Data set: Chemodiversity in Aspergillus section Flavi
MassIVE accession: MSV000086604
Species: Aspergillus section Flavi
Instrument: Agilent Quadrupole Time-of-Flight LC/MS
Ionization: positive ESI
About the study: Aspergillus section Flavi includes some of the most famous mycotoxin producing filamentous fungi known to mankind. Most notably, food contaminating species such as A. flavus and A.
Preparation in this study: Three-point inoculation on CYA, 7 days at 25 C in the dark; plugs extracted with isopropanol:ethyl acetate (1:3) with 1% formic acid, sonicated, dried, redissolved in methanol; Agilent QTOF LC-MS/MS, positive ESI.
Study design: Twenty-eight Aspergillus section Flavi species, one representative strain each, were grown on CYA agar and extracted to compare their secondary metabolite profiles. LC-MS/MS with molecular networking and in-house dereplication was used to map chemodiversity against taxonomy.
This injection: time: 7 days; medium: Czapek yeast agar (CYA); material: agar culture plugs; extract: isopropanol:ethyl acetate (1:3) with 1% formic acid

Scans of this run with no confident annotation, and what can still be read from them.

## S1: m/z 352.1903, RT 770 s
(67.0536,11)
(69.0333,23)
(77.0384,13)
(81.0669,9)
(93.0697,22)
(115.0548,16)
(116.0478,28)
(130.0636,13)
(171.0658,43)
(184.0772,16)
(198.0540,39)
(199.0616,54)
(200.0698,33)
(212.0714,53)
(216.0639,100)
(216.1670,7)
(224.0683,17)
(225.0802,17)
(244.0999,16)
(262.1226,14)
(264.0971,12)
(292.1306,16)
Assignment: Ion formula probably C22H26NO3+.

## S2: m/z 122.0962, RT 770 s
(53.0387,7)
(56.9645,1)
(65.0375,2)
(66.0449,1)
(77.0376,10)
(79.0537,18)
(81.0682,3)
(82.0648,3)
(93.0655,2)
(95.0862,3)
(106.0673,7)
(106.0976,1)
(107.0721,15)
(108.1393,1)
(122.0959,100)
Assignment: Ion C8H12N+, likely [M+H]+ of C8H11N; structure open. Likely class: Pyridines and derivatives. A better scan would help confirm this.
Possible structures for C8H11N [M+H]+ (probability): 2,4,6-Trimethylpyridine, Cc1cc(C)nc(C)c1: 26%; 2,3,6-trimethylpyridine, Cc1ccc(C)c(C)n1: 6%; 2,3,5-Trimethylpyridine, Cc1cnc(C)c(C)c1: 4%; other: 64%
Peak assignments: 53.0387: C4H5+ (loss of C4H7N); 65.0375: C5H5+ (loss of C3H7N); 77.0376: C6H5+ (loss of C2H7N); 79.0537: C6H7+ (loss of C2H5N); 82.0648: C5H8N+ (loss of C3H4); 95.0862: C7H11+ (loss of HCN); 107.0721: C7H9N+•; 122.0959: C8H12N+ (precursor)

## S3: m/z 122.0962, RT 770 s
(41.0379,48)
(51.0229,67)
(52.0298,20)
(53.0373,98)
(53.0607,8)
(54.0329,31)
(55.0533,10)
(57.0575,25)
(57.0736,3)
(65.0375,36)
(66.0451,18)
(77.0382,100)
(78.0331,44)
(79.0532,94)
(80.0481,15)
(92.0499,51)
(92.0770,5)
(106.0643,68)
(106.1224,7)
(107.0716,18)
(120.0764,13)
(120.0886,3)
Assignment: Composition C8H12N+; not identified further. A better scan would help confirm this.
Peak assignments: 41.0379: C3H5+ (loss of C5H7N); 51.0229: C4H3+ (loss of C4H9N); 54.0329: C3H4N+ (loss of C5H8); 55.0533: C4H7+ (loss of C4H5N); 65.0375: C5H5+ (loss of C3H7N); 77.0382: C6H5+ (loss of C2H7N); 78.0331: C5H4N+ (loss of C3H8); 79.0532: C6H7+ (loss of C2H5N); 92.0499: C6H6N+ (loss of C2H6); 106.0643: C7H8N+ (loss of CH4)

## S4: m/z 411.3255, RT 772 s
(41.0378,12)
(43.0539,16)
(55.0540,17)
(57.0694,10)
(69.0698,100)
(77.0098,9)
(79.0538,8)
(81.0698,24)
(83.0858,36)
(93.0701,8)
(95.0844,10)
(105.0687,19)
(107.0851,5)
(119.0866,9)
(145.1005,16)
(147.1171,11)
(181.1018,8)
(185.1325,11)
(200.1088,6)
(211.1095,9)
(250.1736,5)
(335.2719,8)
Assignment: Ion formula probably C28H43O2+.
Peak assignments: 41.0378: C3H5+; 43.0539: C3H7+; 55.0540: C4H7+; 57.0694: C4H9+; 69.0698: C5H9+; 79.0538: C6H7+; 81.0698: C6H9+; 83.0858: C6H11+; 93.0701: C7H9+; 95.0844: C7H11+; 105.0687: C8H9+; 107.0851: C8H11+; 145.1005: C11H13+; 147.1171: C11H15+; 181.1018: C14H13+; 185.1325: C14H17+; 335.2719: C25H35+ (loss of C3H8O2)

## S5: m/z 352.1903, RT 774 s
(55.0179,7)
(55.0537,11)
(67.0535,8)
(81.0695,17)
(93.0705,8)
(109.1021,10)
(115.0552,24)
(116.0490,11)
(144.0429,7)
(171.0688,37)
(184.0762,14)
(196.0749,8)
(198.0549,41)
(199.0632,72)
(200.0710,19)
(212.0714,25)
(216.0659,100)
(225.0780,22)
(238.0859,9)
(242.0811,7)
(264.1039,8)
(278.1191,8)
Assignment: Ion formula probably C22H26NO3+.
Peak assignments: 55.0179: C3H3O+; 55.0537: C4H7+; 67.0535: C5H7+; 81.0695: C6H9+; 93.0705: C7H9+; 116.0490: C8H6N+; 184.0762: C12H10NO+; 196.0749: C13H10NO+; 198.0549: C12H8NO2+; 199.0632: C12H9NO2+•; 200.0710: C12H10NO2+; 216.0659: C12H10NO3+; 225.0780: C14H11NO2+•; 238.0859: C15H12NO2+; 242.0811: C14H12NO3+

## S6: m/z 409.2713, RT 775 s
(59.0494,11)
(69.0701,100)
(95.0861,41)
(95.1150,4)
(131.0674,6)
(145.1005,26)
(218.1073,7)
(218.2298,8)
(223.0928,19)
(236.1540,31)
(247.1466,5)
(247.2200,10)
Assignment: Precursor loses C6H10O5 to 247.2200. Low-mass fragments fit 145.1005 C11H13+, 95.0861 C7H11+, 69.0701 C5H9+, 59.0494 C3H7O+.

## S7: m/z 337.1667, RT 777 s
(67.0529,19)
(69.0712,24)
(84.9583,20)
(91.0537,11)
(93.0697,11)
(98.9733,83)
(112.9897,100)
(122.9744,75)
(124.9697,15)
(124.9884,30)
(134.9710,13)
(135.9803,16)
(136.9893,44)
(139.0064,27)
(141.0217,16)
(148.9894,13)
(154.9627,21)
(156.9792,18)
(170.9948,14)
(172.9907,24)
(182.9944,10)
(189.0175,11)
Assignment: Low-mass fragments fit 93.0697 C7H9+, 91.0537 C7H7+.

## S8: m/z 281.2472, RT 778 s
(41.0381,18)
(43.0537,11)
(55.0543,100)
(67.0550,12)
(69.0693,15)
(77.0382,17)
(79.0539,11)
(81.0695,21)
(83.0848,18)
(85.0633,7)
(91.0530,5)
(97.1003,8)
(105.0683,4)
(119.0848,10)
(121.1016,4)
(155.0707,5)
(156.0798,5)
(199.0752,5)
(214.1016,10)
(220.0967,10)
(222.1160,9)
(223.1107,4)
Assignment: Tentatively the lipid FA 18:2 (C18H32O2, [M+H]+).
Peak assignments: 41.0381: C3H5+; 43.0537: C3H7+; 55.0543: C4H7+; 67.0550: C5H7+; 69.0693: C5H9+; 77.0382: C6H5+; 79.0539: C6H7+; 81.0695: C6H9+; 83.0848: C6H11+; 97.1003: C7H13+; 119.0848: C9H11+; 121.1016: C9H13+
